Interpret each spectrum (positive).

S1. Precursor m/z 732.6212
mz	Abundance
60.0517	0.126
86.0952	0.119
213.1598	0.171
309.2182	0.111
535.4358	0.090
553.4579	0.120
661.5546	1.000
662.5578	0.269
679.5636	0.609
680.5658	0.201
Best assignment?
Best ion formula, uncertain: C45H82NO6+. A better scan would help confirm this. RT 242 s.
Annotated peaks: m/z 535.4358 C33H59O5+; m/z 661.5546 C45H73O3+; m/z 679.5636 C45H75O4+

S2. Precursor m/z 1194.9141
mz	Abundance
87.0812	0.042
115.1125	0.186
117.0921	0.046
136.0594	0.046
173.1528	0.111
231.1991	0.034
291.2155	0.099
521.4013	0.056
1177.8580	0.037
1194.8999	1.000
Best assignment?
Low-mass fragments fit 115.1125 C7H15O+, 87.0812 C5H11O+. RT 240 s.

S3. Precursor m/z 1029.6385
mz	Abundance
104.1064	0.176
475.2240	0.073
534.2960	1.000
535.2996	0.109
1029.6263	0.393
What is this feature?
Best ion formula, uncertain: C48H100KN2O14P2+. Another ion of the same compound would help confirm this. Much of the strong signal is not assigned to this ion. RT 218 s.

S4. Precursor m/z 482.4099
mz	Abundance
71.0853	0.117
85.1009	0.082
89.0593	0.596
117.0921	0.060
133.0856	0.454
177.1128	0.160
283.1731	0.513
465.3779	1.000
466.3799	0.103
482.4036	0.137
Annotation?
Ion C25H56NO7+, likely [M+NH4]+ of C25H52O7; structure open. RT 210 s.
Annotated peaks: m/z 71.0853 C5H11+; m/z 85.1009 C6H13+; m/z 283.1731 C12H27O7+; m/z 465.3779 C25H53O7+; m/z 482.4036 C25H56NO7+ (precursor)
Ranked candidates for C25H52O7 [M+NH4]+: CCCCCCCCCCCCCOCCOCCOCCOCCOCCOCCO, p=0.33; CC(C)CCCCCCCCCCOCCOCCOCCOCCOCCOCCO, p=0.15; something else, p=0.52

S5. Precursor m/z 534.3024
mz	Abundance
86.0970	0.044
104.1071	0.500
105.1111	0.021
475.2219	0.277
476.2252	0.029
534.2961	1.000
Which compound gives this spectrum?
Probably LPC 16:0, C24H50NO7P, as [M+K]+. RT 214 s.
Annotated peaks: m/z 86.0970 C5H12N+; m/z 104.1071 C5H14NO+; m/z 475.2219 C21H41KO7P+; m/z 534.2961 C24H50KNO7P+ (precursor)

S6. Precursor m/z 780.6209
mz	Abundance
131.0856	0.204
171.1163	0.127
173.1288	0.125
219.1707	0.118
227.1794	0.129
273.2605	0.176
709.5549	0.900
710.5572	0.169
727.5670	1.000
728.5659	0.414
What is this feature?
Low-mass fragments fit 171.1163 C13H15+, 131.0856 C10H11+. RT 232 s.

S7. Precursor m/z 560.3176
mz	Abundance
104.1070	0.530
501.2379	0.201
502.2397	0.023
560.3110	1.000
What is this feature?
Probably LPC 18:1, C26H52NO7P, as [M+K]+. RT 221 s.
Annotated peaks: m/z 104.1070 C5H14NO+; m/z 501.2379 C23H43KO7P+; m/z 560.3110 C26H52KNO7P+ (precursor)

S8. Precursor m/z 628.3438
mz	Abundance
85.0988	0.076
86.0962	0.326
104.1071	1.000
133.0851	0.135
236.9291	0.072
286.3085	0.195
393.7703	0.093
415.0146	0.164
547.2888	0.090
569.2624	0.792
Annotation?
Probably PC 22:2, C30H56NO8P, as [M+K]+. Another ion of the same compound would help confirm this. RT 230 s.
Annotated peaks: m/z 86.0962 C5H12N+; m/z 104.1071 C5H14NO+; m/z 286.3085 C18H40NO+; m/z 569.2624 C27H47KO8P+

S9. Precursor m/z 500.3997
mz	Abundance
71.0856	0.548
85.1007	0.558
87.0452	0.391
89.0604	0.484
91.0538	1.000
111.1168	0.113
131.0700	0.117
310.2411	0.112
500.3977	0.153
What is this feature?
Formula candidates: C28H54NO6+ (80% of fragment height). Assuming C28H54NO6+: fragment formulas: 131.0700 C6H11O3+, 111.1168 C8H15+, 91.0538 C7H7+, 85.1007 C6H13+, 71.0856 C5H11+. RT 244 s.

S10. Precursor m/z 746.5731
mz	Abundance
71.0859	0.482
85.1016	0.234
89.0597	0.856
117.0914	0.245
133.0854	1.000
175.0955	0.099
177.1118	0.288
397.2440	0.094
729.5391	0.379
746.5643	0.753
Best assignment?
Tentatively CCCCCCCCCCCCCOCCOCCOCCOCCOCCOCCOCCOCCOCCOCCOCCOCCO or a related isomer (C37H76O13, [M+NH4]+). Class: Organooxygen compounds. RT 203 s.
Annotated peaks: m/z 71.0859 C5H11+; m/z 85.1016 C6H13+; m/z 89.0597 C4H9O2+; m/z 117.0914 C6H13O2+; m/z 133.0854 C6H13O3+; m/z 175.0955 C8H15O4+; m/z 177.1118 C8H17O4+; m/z 397.2440 C18H37O9+; m/z 729.5391 C37H77O13+; m/z 746.5643 C37H80NO13+ (precursor)
Ranked candidates for C37H76O13 [M+NH4]+: CCCCCCCCCCCCCOCCOCCOCCOCCOCCOCCOCCOCCOCCOCCOCCOCCO, p=0.29; something else, p=0.71

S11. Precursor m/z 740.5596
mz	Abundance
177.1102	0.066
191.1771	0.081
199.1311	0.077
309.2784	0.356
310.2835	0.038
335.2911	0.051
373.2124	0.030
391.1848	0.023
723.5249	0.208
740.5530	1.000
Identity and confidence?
Ion C38H78NO12+, likely [M+NH4]+ of C38H74O12; structure open. A better scan would help confirm this. RT 246 s.
Annotated peaks: m/z 309.2784 C20H37O2+; m/z 723.5249 C38H75O12+; m/z 740.5530 C38H78NO12+ (precursor)
Ranked candidates for C38H74O12 [M+NH4]+: CCCCCCCCC=CCCCCCCCC(=O)OCCOCCOCCOCCOCCOCCOCCOCCOCCOCCO (in silico), p=0.18; something else, p=0.82

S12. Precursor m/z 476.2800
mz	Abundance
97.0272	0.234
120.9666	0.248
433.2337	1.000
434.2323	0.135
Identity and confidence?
Probably LPE 16:0, C21H44NO7P, as [M+Na]+. RT 224 s.
Annotated peaks: m/z 433.2337 C19H39NaO7P+

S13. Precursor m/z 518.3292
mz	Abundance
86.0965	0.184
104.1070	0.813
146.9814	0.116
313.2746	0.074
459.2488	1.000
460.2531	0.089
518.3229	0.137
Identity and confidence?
Probably LPC 16:0, C24H50NO7P, as [M+Na]+. RT 215 s.
Annotated peaks: m/z 86.0965 C5H12N+; m/z 104.1070 C5H14NO+; m/z 146.9814 C2H5NaO4P+; m/z 313.2746 C19H37O3+; m/z 459.2488 C21H41NaO7P+; m/z 518.3229 C24H50NNaO7P+ (precursor)

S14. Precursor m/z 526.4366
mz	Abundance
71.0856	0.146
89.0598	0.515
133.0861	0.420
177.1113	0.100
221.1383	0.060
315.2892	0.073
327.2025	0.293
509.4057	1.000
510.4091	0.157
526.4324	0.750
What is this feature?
Ion C27H60NO8+, likely [M+NH4]+ of C27H56O8; structure open. RT 206 s.
Annotated peaks: m/z 71.0856 C5H11+; m/z 327.2025 C14H31O8+; m/z 509.4057 C27H57O8+; m/z 526.4324 C27H60NO8+ (precursor)
Ranked candidates for C27H56O8 [M+NH4]+: CCCCCCCCCCCCCOCCOCCOCCOCCOCCOCCOCCO, p=0.23; CC(C)CCCCCCCCCCOCCOCCOCCOCCOCCOCCOCCO, p=0.16; something else, p=0.61

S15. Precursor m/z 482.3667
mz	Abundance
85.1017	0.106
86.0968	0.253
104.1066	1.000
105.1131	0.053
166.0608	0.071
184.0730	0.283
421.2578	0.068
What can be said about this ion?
Tentatively the lipid LPC O-16:0 (C24H52NO6P, [M+H]+). RT 233 s.
Annotated peaks: m/z 85.1017 C6H13+; m/z 86.0968 C5H12N+; m/z 104.1066 C5H14NO+; m/z 184.0730 C5H15NO4P+

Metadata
Acquired on: 6560 Q-TOF LC/MS
Study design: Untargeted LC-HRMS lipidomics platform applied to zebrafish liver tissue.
Sample: run type: pooled QC
Study: Lipidomics of zebrafish liver tissues
MassIVE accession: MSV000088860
